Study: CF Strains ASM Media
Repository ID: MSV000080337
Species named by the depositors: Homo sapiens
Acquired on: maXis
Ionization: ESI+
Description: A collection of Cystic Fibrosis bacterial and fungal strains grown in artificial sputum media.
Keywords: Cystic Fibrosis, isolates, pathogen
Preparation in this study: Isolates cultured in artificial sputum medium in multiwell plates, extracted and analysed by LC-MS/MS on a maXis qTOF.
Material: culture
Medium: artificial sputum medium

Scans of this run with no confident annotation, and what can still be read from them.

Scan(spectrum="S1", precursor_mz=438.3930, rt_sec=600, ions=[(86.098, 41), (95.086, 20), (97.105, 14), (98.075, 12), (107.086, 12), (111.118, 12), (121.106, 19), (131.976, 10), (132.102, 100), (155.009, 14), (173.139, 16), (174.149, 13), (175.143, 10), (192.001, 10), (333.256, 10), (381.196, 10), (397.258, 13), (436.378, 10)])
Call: Assigned ions: 174.149 C9H20NO2+, 132.102 C6H14NO2+, 95.086 C7H11+, 86.098 C5H12N+. A weak lead: FA 21:1 amide of leucine, C27H51NO3, [M+H]+.

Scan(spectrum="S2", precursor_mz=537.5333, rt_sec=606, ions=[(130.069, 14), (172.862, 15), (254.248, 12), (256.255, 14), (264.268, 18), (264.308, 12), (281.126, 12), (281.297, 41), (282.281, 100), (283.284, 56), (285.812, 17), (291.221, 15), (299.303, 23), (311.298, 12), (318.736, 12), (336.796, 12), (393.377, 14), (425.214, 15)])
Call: Ion formula probably C34H69N2O2+. A better scan would help confirm this. Some main peaks are unassigned, so the spectrum may be mixed.

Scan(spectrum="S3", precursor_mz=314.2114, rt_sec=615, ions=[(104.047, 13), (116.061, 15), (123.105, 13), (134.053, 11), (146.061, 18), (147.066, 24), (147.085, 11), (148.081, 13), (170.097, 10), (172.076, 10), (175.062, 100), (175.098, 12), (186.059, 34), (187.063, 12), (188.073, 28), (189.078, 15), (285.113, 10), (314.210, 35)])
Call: Main product ions: 172.076 C11H10NO+, 170.097 C12H12N+, 146.061 C9H8NO+. C20H28NO2+; most likely C20H27NO2 as [M+H]+. No structure assigned. Class: Quinolines and derivatives.
